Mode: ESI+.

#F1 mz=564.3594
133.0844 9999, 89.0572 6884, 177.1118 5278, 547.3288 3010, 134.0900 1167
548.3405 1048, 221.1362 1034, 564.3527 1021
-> Ion formula C24H54NO13+; adduct and structure open. This scan alone may not settle the call. Elutes at 200 s.

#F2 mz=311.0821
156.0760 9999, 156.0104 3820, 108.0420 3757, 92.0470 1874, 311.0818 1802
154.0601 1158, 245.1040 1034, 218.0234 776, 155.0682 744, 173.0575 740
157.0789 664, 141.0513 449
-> Likely Sulfadimethoxine, COc1cc(NS(=O)(=O)c2ccc(N)cc2)nc(OC)n1 (C12H14N4O4S, [M+H]+). Estimated probability 0.79. Elutes at 234 s.
Possible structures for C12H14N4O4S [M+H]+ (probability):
Sulfadimethoxine, COc1cc(NS(=O)(=O)c2ccc(N)cc2)nc(OC)n1 (79%)
sulphamoprine, COc1cc(OC)nc(NS(=O)(=O)c2ccc(N)cc2)n1 (9%)
Sulfadoxine, COc1ncnc(NS(=O)(=O)c2ccc(N)cc2)c1OC (5%)
something else (7%)
Fragment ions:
311.0818: C12H15N4O4S+ precursor
245.1040: C12H13N4O2+ loss of H2O2S
218.0234: C6H8N3O4S+ (*S(=O)(=O)Nc1cc(OC)nc(OC)n1)
156.0760: C6H10N3O2+ (*Nc1cc(OC)nc(OC)n1)
156.0104: C6H6NO2S+ (*S(=O)(=O)c1ccc(N)cc1)
154.0601: C6H8N3O2+ (*Nc1cc(OC)nc(OC)n1)

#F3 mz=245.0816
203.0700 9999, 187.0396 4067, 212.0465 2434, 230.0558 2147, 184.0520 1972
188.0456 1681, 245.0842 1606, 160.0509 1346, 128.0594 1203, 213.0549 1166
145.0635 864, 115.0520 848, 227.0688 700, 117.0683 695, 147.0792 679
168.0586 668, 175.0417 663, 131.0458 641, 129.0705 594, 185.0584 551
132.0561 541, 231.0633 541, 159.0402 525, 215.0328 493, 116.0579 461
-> Precursor loses CH4O to 213.0549, C2H2O to 203.0700. Tentative formulas, best first: C14H13O4+, score 0.95. If right, neutral C14H12O4, [M+H]+. If C14H13O4+: peaks explained: 215.0328 C12H7O4+, 213.0549 C13H9O3+, 203.0700 C12H11O3+, 187.0396 C11H7O3+, 129.0705 C10H9+. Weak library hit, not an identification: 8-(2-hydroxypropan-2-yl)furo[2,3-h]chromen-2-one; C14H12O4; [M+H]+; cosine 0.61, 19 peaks. Elutes at 261 s.

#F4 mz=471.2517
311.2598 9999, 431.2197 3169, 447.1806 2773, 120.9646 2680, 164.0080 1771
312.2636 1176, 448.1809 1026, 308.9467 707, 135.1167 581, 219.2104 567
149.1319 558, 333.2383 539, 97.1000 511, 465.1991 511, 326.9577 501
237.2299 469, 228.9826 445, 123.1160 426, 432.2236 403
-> By mass alone: 149.1319 C11H17+, 135.1167 C10H15+. Elutes at 358 s.

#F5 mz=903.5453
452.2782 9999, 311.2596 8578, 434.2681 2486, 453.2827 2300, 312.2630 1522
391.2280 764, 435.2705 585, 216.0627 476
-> Ion formula probably C42H85N2O14P2+. Estimated probability 0.82. Elutes at 366 s.
Fragment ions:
216.0627: C5H15NO6P+

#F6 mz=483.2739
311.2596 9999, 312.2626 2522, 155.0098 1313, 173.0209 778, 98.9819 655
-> Ion formula C22H44O9P+; adduct and structure open. This scan alone may not settle the call. Elutes at 373 s.

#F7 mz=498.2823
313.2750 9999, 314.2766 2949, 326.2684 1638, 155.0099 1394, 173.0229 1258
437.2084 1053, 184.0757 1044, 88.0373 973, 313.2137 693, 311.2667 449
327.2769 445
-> Likely the lipid LPS 16:0 (C22H44NO9P, [M+H]+). Estimated probability 0.74. Elutes at 385 s.
Fragment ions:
326.2684: C19H36NO3+
313.2750: C19H37O3+
313.2137: C14H34O5P+
184.0757: C12H10NO+
155.0099: C3H8O5P+

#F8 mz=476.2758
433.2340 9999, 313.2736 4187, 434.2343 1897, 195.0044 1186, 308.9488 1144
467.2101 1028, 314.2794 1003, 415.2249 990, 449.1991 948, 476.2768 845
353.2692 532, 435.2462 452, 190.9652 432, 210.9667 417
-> Tentatively the lipid LPE 16:0 (C21H44NO7P, [M+Na]+). Estimated probability 0.59. Elutes at 390 s.
Fragment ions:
476.2768: C21H44NNaO7P+ precursor
435.2462: C19H41NaO7P+ loss of C2H3N
433.2340: C19H39NaO7P+ loss of C2H5N
313.2736: C19H37O3+

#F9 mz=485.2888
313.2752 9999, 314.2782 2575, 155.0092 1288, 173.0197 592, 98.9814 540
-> Ion formula probably C22H46O9P+. This ion alone may not settle the call. Elutes at 405 s.

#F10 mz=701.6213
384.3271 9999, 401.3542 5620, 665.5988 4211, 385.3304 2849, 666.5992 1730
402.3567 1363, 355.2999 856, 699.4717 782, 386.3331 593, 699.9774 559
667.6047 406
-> Ion formula probably C44H81N2O4+. Likely class: Fatty Acyls. Estimated probability 0.67. Elutes at 545 s.
Possible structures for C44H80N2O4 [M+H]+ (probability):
CCCCCCC(O)CCCCCCCCCCC(=O)NCc1cccc(CNC(=O)CCCCCCCCCCC(O)CCCCCC)c1 (28%)
CCCCCCC(O)CCCCCCCCCCC(=O)NCc1ccc(CNC(=O)CCCCCCCCCCC(O)CCCCCC)cc1 (17%)
CCCCCCCC(O)CCCCCCCCCC(=O)NCc1cccc(CNC(=O)CCCCCCCCCC(O)CCCCCCC)c1 (3%)
something else (52%)
Fragment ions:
665.5988: C44H77N2O2+ loss of 2 H2O
401.3542: C26H45N2O+
384.3271: C26H42NO+
355.2999: C25H39O+

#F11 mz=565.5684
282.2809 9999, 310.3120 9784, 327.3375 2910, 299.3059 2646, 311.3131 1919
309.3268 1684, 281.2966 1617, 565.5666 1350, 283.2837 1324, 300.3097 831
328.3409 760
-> Ion formula probably C36H73N2O2+. This spectrum alone may not be enough to confirm it. Elutes at 561 s.

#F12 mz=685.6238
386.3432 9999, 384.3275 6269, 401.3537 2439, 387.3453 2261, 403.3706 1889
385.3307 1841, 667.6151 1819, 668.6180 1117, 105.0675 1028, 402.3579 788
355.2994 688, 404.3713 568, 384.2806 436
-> Ion formula probably C44H81N2O3+. Estimated probability 0.59. Elutes at 633 s.
Possible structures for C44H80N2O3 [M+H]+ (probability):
CCCCCCCCCCCCCCCCCC(=O)NCc1cccc(CNC(=O)CCCCCCCCCCC(O)CCCCCC)c1 (26%)
something else (74%)
Fragment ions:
668.6180: C44H80N2O2+•
667.6151: C44H79N2O2+ loss of H2O
401.3537: C26H45N2O+
386.3432: C26H44NO+
384.3275: C26H42NO+
355.2994: C25H39O+

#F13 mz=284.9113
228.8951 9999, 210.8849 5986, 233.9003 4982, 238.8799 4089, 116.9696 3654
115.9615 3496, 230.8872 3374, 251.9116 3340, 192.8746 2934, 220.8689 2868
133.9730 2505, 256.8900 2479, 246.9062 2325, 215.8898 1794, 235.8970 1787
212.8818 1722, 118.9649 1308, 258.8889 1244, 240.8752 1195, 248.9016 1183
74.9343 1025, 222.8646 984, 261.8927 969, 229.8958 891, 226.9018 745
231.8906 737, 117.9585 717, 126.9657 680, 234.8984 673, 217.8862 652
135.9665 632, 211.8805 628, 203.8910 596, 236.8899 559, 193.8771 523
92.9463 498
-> Reads as inorganic or metal-containing ion. Estimated probability 0.80. Elutes at 650 s.

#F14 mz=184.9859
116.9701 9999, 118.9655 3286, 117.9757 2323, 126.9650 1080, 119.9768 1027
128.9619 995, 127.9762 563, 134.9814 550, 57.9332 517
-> Reads as inorganic or metal-containing ion. Estimated probability 0.80. Elutes at 665 s.

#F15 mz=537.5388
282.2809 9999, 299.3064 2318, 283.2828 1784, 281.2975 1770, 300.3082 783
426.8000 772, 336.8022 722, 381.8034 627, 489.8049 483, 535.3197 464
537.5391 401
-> Ion formula C34H69N2O2+; adduct and structure open. This scan alone may not settle the call. Elutes at 677 s.

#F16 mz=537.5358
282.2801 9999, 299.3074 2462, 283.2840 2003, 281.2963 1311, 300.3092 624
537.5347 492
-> [M+H]+ of C34H68N2O2; a weak lead is N-[2-(hexadecanoylamino)ethyl]hexadecanamide, CCCCCCCCCCCCCCCC(=O)NCCNC(=O)CCCCCCCCCCCCCCC or something close to it. Estimated probability 0.66. Elutes at 678 s.
Possible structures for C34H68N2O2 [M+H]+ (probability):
N-[2-(hexadecanoylamino)ethyl]hexadecanamide, CCCCCCCCCCCCCCCC(=O)NCCNC(=O)CCCCCCCCCCCCCCC (66%)
something else (34%)
Fragment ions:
537.5347: C34H69N2O2+ precursor
282.2801: C18H36NO+

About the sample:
Organism or sample type: Leptospira
Instrument: maXis
Method: C18 LC-MS/MS positive mode, maXis
Medium: minimal medium
Strain: V10
Project: Leptospira-media-test
Keywords: Leptospira media
Repository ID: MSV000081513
